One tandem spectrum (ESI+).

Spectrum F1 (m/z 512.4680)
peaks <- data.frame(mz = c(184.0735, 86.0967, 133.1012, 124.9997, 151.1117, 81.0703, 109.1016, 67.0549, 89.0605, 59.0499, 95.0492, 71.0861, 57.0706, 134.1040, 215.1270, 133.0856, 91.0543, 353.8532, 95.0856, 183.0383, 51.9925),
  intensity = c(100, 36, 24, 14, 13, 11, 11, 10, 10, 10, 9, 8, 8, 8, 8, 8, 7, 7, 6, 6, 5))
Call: By mass alone: 109.1016 C8H13+, 95.0856 C7H11+, 91.0543 C7H7+, 89.0605 C4H9O2+, 86.0967 C5H12N+, 81.0703 C6H9+, 71.0861 C5H11+, 67.0549 C5H7+, 59.0499 C3H7O+, 57.0706 C4H9+. Observed at 9.1 min.

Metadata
Sample origin: Papio
Acquired on: Q Exactive
Preparation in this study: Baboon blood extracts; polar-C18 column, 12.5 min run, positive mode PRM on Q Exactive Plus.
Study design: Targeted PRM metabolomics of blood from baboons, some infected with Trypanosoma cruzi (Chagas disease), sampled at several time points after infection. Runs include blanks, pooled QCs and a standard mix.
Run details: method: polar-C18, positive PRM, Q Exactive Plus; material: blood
Title: Massive UTEP BB Pos PRM 04192019
